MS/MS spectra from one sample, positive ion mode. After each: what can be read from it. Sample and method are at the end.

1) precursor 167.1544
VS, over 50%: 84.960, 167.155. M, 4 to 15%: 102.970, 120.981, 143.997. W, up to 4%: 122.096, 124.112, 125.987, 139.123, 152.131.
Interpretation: Best ion formula, uncertain: C10H19N2+. This spectrum alone may not be enough to confirm it. RT = 493 s

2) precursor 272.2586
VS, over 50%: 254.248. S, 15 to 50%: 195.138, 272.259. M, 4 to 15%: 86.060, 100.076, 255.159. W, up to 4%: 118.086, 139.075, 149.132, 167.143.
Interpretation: Likely formula C16H33NO2 ([M+H]+, ion C16H34NO2+). RT = 504 s.
Ranked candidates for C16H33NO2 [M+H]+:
- 0.11 CCCCCCCCCCCCN1CCOC(O)C1 (in silico)
- 0.89 something else
Annotated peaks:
- 272.259 C16H34NO2+ (precursor)
- 254.248 C16H32NO+ (loss of H2O)
- 100.076 C5H10NO+
- 86.060 C4H8NO+

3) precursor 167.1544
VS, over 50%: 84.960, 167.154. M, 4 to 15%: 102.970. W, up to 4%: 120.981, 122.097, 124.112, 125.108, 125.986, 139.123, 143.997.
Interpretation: Best ion formula, uncertain: C10H19N2+. This spectrum alone may not be enough to confirm it. RT = 522 s

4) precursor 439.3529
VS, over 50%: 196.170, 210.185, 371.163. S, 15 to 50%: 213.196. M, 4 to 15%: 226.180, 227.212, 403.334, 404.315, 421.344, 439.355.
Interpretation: Ion formula C25H47N2O4+; adduct and structure open. RT = 570 s.
Annotated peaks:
- 439.355 C25H47N2O4+ (precursor)
- 421.344 C25H45N2O3+ (loss of H2O)
- 227.212 C13H27N2O+
- 226.180 C13H24NO2+
- 213.196 C12H25N2O+
- 210.185 C13H24NO+
- 196.170 C12H22NO+

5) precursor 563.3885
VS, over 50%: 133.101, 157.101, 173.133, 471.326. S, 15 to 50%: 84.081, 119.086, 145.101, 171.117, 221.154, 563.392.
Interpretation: By mass alone: 173.133 C13H17+, 171.117 C13H15+, 157.101 C12H13+, 145.101 C11H13+, 133.101 C10H13+, 119.086 C9H11+, 84.081 C5H10N+. RT = 600 s

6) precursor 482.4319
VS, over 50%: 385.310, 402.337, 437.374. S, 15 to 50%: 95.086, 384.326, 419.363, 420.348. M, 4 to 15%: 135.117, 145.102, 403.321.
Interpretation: Losses from the precursor: C2H7N to 437.374. By mass alone: 145.102 C11H13+, 135.117 C10H15+, 95.086 C7H11+. RT = 608 s

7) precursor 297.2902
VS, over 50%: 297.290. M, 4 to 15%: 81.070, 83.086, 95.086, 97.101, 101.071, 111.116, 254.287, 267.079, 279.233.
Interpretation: Best ion formula, uncertain: C18H37N2O+. RT = 628 s.
Ranked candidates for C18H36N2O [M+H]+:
- 0.22 [(Z)-heptadec-8-enyl]urea, CCCCCCCCC=CCCCCCCCNC(N)=O
- 0.78 something else
Annotated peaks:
- 297.290 C18H37N2O+ (precursor)
- 111.116 C8H15+
- 101.071 C4H9N2O+
- 97.101 C7H13+
- 95.086 C7H11+
- 83.086 C6H11+
- 81.070 C6H9+

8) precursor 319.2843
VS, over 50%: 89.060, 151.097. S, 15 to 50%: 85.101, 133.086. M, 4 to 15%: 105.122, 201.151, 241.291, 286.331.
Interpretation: [M+H]+ of C18H38O4; a weak lead is Triethylene Glycol Monododecyl Ether, CCCCCCCCCCCCOCCOCCOCCO or something close to it. Likely class: Organooxygen compounds. RT = 632 s.
Ranked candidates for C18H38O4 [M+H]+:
- 0.69 Triethylene Glycol Monododecyl Ether, CCCCCCCCCCCCOCCOCCOCCO
- 0.31 something else
Annotated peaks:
- 151.097 C6H15O4+
- 85.101 C6H13+

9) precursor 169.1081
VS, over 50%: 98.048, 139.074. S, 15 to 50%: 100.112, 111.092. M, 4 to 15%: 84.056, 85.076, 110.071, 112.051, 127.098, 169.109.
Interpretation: By mass alone: 127.098 C5H11N4+, 112.051 C4H6N3O+, 111.092 C6H11N2+, 110.071 C5H8N3+, 100.112 C6H14N+, 85.076 C4H9N2+, 84.056 C3H6N3+. Formula candidates: C7H13N4O+ 0.49. RT = 682 s

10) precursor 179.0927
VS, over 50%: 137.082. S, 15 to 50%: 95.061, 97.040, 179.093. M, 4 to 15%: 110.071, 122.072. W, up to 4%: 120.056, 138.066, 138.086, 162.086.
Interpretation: Likely formula C8H10N4O ([M+H]+, ion C8H11N4O+). RT = 715 s.
Annotated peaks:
- 179.093 C8H11N4O+ (precursor)
- 137.082 C6H9N4+ (loss of C2H2O)
- 122.072 C6H8N3+ (loss of C2H3NO)
- 110.071 C5H8N3+ (loss of C3H3NO)
- 97.040 C4H5N2O+ (loss of C4H6N2)
- 95.061 C5H7N2+ (loss of C3H4N2O)

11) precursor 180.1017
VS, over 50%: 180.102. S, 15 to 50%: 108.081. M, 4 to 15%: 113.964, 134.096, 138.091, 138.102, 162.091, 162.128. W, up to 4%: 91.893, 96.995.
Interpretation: Likely formula C10H13NO2 ([M+H]+, ion C10H14NO2+). RT = 780 s.
Annotated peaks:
- 180.102 C10H14NO2+ (precursor)
- 162.091 C10H12NO+ (loss of H2O)
- 138.091 C8H12NO+ (loss of C2H2O)
- 134.096 C9H12N+ (loss of CH2O2)
- 108.081 C7H10N+ (loss of C3H4O2)

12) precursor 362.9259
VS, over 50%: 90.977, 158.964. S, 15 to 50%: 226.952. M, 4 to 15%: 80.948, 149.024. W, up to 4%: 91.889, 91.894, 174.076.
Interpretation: Reads as inorganic or metal-containing ion. RT = 780 s

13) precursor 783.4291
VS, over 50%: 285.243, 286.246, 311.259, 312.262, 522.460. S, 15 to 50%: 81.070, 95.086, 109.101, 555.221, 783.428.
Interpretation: By mass alone: 109.101 C8H13+, 95.086 C7H11+, 81.070 C6H9+. RT = 780 s

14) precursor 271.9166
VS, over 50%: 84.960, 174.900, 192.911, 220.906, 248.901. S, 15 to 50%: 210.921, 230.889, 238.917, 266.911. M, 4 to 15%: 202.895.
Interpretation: Reads as inorganic or metal-containing ion. RT = 783 s

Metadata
Instrument: Q Exactive
Method: Q Exactive
Run type: blank
Dataset: 220420 PcuspJA EnvMetabOrbi
Tags: Ocean
